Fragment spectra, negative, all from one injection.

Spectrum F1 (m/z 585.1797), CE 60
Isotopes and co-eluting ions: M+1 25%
59.0140(27)
68.9958(999) [CH2NaO2-]
112.9857(478) [C2H2NaO4-]
150.0329(19)
165.0562(20)
212.0475(26)
256.0391(23)
271.0989(16)
311.0927(31)
326.1179(14)
330.1128(20)
342.1122(29)
345.1343(173) [C19H21O6-]
357.1320(32)
Result: Best ion formula, uncertain: C24H34NaO15-. Another ion of the same compound would help confirm this. (p = 0.79). Retention 6.8 min.

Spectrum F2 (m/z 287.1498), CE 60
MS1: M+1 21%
57.0345(428) [C3H5O-]
68.9958(481)
69.9655(170)
89.0117(163)
125.0249(999) [C6H5O3-]
161.0250(182)
209.2667(179)
239.9052(250)
Result: Best ion formula, uncertain: C14H23O6-. (p = 0.71). Retention 4.5 min.

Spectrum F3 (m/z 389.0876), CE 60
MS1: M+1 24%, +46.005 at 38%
83.0138(215) [C4H3O2-]
85.0297(214) [C4H5O2-]
95.0138(352) [C5H3O2-]
109.0295(428) [C6H5O2-]
121.0297(196) [C7H5O2-]
123.0090(999)
123.0449(184) [C7H7O2-]
123.1091(168)
124.0164(159) [C6H4O3-•]
137.0254(198) [C7H5O3-]
138.0322(295) [C7H6O3-•]
139.0402(387) [C7H7O3-]
267.7953(183)
289.0732(270)
Result: Best ion formula, uncertain: C19H17O9-. (p = 0.76). Retention 3.9 min.

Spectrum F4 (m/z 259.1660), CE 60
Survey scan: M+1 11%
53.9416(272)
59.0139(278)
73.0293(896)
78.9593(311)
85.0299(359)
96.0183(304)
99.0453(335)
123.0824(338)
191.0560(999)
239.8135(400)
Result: Best ion formula, uncertain: C12H23N2O4-. Much of the strong signal is not assigned to this ion. Retention 5.3 min.

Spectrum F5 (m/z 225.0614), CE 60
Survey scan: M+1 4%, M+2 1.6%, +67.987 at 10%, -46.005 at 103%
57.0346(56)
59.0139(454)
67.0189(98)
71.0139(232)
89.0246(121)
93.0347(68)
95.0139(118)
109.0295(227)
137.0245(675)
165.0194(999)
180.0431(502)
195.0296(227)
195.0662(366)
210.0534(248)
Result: Best ion formula, uncertain: C7H13O8-. Much of the strong signal is not assigned to this ion. Retention 4.8 min.

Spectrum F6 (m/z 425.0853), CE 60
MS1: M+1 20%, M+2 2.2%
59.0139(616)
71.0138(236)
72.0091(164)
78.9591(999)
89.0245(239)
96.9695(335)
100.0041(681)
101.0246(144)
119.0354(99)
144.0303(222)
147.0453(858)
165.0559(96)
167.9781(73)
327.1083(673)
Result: Losses from the precursor: H3PO4 to 327.1083. By mass alone: 144.0303 C5H6NO4-, 119.0354 C4H7O4-, 101.0246 C4H5O3-, 100.0041 C3H2NO3-, 89.0245 C3H5O3-, 72.0091 C2H2NO2-, 71.0138 C3H3O2-, 59.0139 C2H3O2-. Often a marker: 89.0245 (lactate); isomers are possible. No confident formula. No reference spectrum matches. Retention 4.9 min.

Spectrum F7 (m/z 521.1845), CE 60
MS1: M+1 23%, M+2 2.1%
59.0140(14)
68.9958(999) [CH2NaO2-]
71.0139(12)
78.9591(10)
112.9857(467) [C2H2NaO4-]
447.2016(11)
Result: Best ion formula, uncertain: C20H34NaO14-. Another ion of the same compound would help confirm this. (p = 0.79). Retention 6.0 min.

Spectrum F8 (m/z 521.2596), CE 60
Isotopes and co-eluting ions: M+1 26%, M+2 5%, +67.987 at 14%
59.0139(999) [C2H3O2-]
68.9958(126)
71.0139(154) [C3H3O2-]
85.0295(97) [C4H5O2-]
101.0245(75) [C4H5O3-]
112.9855(108)
146.0374(121) [C9H6O2-•]
154.9737(66)
164.0481(63)
179.0714(137) [C10H11O3-]
209.1184(64) [C12H17O3-]
227.1291(303) [C12H19O4-]
251.1125(105)
521.2608(117) [precursor]
Result: C24H41O12-; most likely C24H42O12 as [M-H]-. No structure assigned. A better scan would help confirm this. (p = 0.91). Retention 7.0 min.

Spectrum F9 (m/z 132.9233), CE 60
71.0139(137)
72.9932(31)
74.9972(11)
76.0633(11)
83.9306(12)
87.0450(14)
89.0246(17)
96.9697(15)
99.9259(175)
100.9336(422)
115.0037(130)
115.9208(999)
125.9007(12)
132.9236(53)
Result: Likely inorganic or metal-containing ion. (p = 0.80). Retention 3.8 min.

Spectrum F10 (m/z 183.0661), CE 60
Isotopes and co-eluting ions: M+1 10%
65.0397(56) [C5H5-]
78.0111(91)
91.0554(185) [C7H7-]
95.0139(63) [C5H3O2-]
103.0553(93) [C8H7-]
106.0424(47)
109.0659(64) [C7H9O-]
111.0089(46) [C5H3O3-]
119.0506(52) [C8H7O-]
121.0663(39)
123.0090(166)
124.0166(999) [C6H4O3-•]
168.0065(515)
168.0420(37)
Result: C9H11O4-; most likely C9H12O4 as [M-H]-. No structure assigned. (p = 0.90). Retention 3.8 min.

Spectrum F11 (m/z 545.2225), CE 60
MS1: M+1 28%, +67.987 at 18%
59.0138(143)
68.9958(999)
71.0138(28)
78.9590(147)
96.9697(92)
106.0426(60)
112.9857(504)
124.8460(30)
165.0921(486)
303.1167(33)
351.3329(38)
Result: By mass alone: 165.0921 C10H13O2-, 59.0138 C2H3O2-. No confident formula. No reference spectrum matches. Retention 7.2 min.

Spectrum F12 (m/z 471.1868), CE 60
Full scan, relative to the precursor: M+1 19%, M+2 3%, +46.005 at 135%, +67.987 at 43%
57.0345(421) [C3H5O-]
59.0138(999) [C2H3O2-]
68.9956(666)
112.9860(346)
163.0769(319) [C10H11O2-]
189.0194(846)
249.1111(398)
341.0675(870)
378.0594(251)
Result: Best ion formula, uncertain: C22H31O11-. A better scan would help confirm this. (p = 0.78). Retention 6.1 min.

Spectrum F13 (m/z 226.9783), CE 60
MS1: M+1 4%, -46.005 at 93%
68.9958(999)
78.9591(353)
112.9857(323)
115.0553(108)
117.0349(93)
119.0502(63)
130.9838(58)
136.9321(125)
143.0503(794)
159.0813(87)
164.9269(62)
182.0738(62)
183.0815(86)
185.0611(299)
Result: The ion is C4HF6O4-. A better scan would help confirm this. Retention 6.6 min.

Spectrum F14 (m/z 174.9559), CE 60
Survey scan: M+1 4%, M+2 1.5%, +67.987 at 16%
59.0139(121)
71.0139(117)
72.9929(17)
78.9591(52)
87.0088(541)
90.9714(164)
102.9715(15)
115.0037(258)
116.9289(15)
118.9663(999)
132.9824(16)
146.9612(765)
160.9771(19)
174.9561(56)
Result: Likely calcium adduct ion: CaC3H3O6-. (p = 0.89). Retention 5.2 min.

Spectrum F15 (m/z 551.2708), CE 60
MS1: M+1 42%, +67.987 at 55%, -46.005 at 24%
59.0138(637) [C2H3O2-]
68.9958(999)
71.0138(320) [C3H3O2-]
73.0294(305) [C3H5O2-]
85.0294(142) [C4H5O2-]
101.0244(300) [C4H5O3-]
112.9857(514)
123.0087(215)
124.0165(318) [C6H4O3-•]
161.0453(291) [C6H9O5-]
255.1594(145) [C14H23O4-]
373.2240(481) [C19H33O7-]
483.1874(473)
505.2646(352) [C24H41O11-]
Result: The ion is C25H43O13-. (p = 0.96). Retention 7.0 min.

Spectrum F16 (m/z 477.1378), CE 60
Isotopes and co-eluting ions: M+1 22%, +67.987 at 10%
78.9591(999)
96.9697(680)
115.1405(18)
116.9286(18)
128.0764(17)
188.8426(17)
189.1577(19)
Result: Ranked ion formulas (unconfirmed): C16H30O14P- 0.82. The first would be C16H31O14P as [M-H]-. Assuming C16H30O14P-: assigned ions: 96.9697 H2O4P-, 78.9591 O3P-. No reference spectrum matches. Retention 4.7 min.

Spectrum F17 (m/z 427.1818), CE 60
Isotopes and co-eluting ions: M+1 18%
59.0139(298) [C2H3O2-]
71.0139(307) [C3H3O2-]
73.0296(222) [C3H5O2-]
78.9592(547)
83.0138(214) [C4H3O2-]
85.0655(484) [C5H9O-]
122.0811(233)
131.0718(999) [C6H11O3-]
235.1190(558) [C10H19O6-]
249.1350(317) [C11H21O6-]
Result: C17H31O12-; most likely C16H30O10 as [M+HCOO]-. No structure assigned. (p = 0.71). Retention 5.0 min.

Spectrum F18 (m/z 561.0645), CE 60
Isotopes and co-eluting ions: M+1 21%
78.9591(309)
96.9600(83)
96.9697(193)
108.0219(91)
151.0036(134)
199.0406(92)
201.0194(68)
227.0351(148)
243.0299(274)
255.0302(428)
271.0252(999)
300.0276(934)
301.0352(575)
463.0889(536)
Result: Losses from the precursor: H3PO4 to 463.0889. Ranked ion formulas (unconfirmed): C21H22O16P- 0.86. The first would be C21H23O16P as [M-H]-. Assuming C21H22O16P-: assigned ions: 463.0889 C21H19O12-, 301.0352 C15H9O7-, 243.0299 C13H7O5-, 227.0351 C13H7O4-, 199.0406 C12H7O3-, 96.9697 H2O4P-, 78.9591 O3P-. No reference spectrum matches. Retention 5.8 min.

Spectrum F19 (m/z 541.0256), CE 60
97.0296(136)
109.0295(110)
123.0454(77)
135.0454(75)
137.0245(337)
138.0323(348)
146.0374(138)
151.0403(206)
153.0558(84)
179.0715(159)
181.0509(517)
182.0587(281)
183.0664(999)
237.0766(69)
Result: By mass alone: 153.0558 C8H9O3-, 123.0454 C7H7O2-, 109.0295 C6H5O2-, 97.0296 C5H5O2-. No confident formula. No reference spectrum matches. The spectrum may be mixed. Retention 4.6 min.

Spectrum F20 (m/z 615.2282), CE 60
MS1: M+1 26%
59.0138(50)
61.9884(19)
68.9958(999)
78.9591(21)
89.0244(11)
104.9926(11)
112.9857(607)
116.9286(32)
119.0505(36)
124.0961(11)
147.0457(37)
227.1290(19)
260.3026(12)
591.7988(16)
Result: Best ion formula, uncertain: C28H39O15-. Another ion of the same compound would help confirm this. Much of the strong signal is not assigned to this ion. Retention 6.3 min.

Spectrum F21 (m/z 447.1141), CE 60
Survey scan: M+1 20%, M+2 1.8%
59.0138(33)
71.0139(53) [C3H3O2-]
73.0294(23)
85.0296(17)
101.0245(21)
108.0218(999) [C6H4O2-•]
109.0295(236) [C6H5O2-]
113.0244(17)
152.0116(706) [C7H4O4-•]
153.0194(32)
161.0458(29)
163.0406(19)
315.0714(19)
447.1150(502) [precursor]
Result: [M-H]- of C18H24O13; a weak lead is O=C(O)c1cc(OC2OC(CO)C(O)C(O)C2OC2OCC(O)(CO)C2O)ccc1O or something close to it. Likely class: Organooxygen compounds. (p = 0.64). Retention 3.8 min.
Possible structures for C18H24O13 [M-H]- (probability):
  O=C(O)c1cc(OC2OC(CO)C(O)C(O)C2OC2OCC(O)(CO)C2O)ccc1O: 0.64
  something else: 0.36

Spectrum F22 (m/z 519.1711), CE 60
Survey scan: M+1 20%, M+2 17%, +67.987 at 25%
59.0139(291) [C2H3O2-]
68.9958(253)
71.0139(83) [C3H3O2-]
95.0137(72) [C5H3O2-]
100.9339(189)
112.9855(66)
123.0089(595)
124.0166(999) [C6H4O3-•]
138.0327(130) [C7H6O3-•]
139.0401(639) [C7H7O3-]
283.0832(174) [C13H15O7-]
337.9367(59)
357.1349(92) [C20H21O6-]
473.4268(59)
Result: Best ion formula, uncertain: C22H31O14-. (p = 0.53). Retention 6.1 min.

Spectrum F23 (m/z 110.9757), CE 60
78.9591(80)
79.9574(555)
80.9651(56) [HO3S-]
83.0137(7)
95.9524(117)
110.9758(999) [precursor]
Result: Likely Methyl bisulfate, COS(=O)(=O)O (CH4O4S, [M-H]-). Likely class: Organic sulfuric acids and derivatives. (p = 0.81). Retention 7.2 min.
Possible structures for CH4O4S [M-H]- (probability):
  Methyl bisulfate, COS(=O)(=O)O: 0.81
  something else: 0.19

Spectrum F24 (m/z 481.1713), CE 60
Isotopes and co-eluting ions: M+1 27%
123.0089(213)
125.0243(113) [C6H5O3-]
151.0037(320)
166.0277(294) [C8H6O4-•]
169.0145(104) [C7H5O5-]
175.0404(146) [C10H7O3-]
181.0505(306) [C9H9O4-]
269.0451(100)
297.0408(172)
312.0641(163)
327.0872(121)
342.1131(174)
357.1343(999) [C20H21O6-]
375.1449(204) [C20H23O7-]
Result: C23H29O11-; most likely C22H28O9 as [M+HCOO]-. No structure assigned. (p = 0.71). Retention 5.1 min.

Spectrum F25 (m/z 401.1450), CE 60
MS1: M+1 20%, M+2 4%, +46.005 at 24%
57.0346(999) [C3H5O-]
59.0139(411) [C2H3O2-]
71.0139(345) [C3H3O2-]
76.9226(164)
85.0295(195) [C4H5O2-]
101.0242(173) [C4H5O3-]
121.0294(381) [C7H5O2-]
157.0432(211)
193.0873(775) [C11H13O3-]
205.0615(177)
209.1712(238)
Result: [M+HCOO]- of C17H24O8; a weak lead is Zingerone I(2)-glucopyranoside, COc1cc(CCC(C)=O)ccc1OC1OC(CO)C(O)C(O)C1O or something close to it. Likely class: Organooxygen compounds. (p = 0.50). Retention 4.8 min.
Possible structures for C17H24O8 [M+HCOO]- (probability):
  Zingerone I(2)-glucopyranoside, COc1cc(CCC(C)=O)ccc1OC1OC(CO)C(O)C(O)C1O: 0.41
  COc1cc(CCC(=O)CC2OC(CO)C(O)C(O)C2O)ccc1O: 0.03
  something else: 0.56

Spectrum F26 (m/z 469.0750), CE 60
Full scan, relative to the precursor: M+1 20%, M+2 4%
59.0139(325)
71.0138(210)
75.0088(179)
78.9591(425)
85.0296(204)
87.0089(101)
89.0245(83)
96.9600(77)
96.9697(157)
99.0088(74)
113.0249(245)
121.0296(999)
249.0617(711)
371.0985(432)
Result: Losses from the precursor: H3PO4 to 371.0985. By mass alone: 113.0249 C5H5O3-, 99.0088 C4H3O3-, 89.0245 C3H5O3-, 87.0089 C3H3O3-, 85.0296 C4H5O2-, 75.0088 C2H3O3-, 71.0138 C3H3O2-, 59.0139 C2H3O2-. Often a marker: 113.0249 (hexuronic acid or hexose fragment); isomers are possible. No confident formula. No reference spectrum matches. Retention 5.1 min.

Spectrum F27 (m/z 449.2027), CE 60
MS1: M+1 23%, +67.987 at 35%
59.0138(147) [C2H3O2-]
68.9956(132)
71.0137(129) [C3H3O2-]
81.0346(695) [C5H5O-]
83.0502(999) [C5H7O-]
125.0245(109) [C6H5O3-]
127.0399(126) [C6H7O3-]
137.0965(123) [C9H13O-]
155.1081(288) [C9H15O2-]
167.0354(122) [C8H7O4-]
177.0010(118)
411.3130(149)
415.8109(131)
449.2057(238) [precursor]
Result: Best ion formula, uncertain: C20H33O11-. A better scan would help confirm this. (p = 0.86). Retention 6.6 min.

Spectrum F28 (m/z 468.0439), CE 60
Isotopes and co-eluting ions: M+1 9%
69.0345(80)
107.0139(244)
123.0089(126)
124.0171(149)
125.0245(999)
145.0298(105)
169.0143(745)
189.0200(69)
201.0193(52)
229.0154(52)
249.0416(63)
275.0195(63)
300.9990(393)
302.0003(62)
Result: By mass alone: 125.0245 C6H5O3-, 69.0345 C4H5O-. No confident formula. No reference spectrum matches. Retention 4.6 min.

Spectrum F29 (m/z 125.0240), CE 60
57.0346(175)
62.9641(23)
69.0346(82) [C4H5O-]
78.9591(21)
79.0189(47) [C5H3O-]
81.0344(55) [C5H5O-]
83.0139(20) [C4H3O2-]
96.9601(18)
97.0295(66) [C5H5O2-]
103.1252(13)
104.1305(15)
115.0240(13)
119.8737(13)
125.0245(999) [precursor]
Result: The ion is C6H5O3-. A better scan would help confirm this. (p = 0.96). Retention 4.0 min.

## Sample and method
MS platform: Thermo Q Exactive Orbitrap
Sample: method: negative mode; run type: pooled QC; chromatography: Reversed phase; ACQUITY UPLC BEH C18 (100 x 2.1mm,1.7um); material: Plant
Data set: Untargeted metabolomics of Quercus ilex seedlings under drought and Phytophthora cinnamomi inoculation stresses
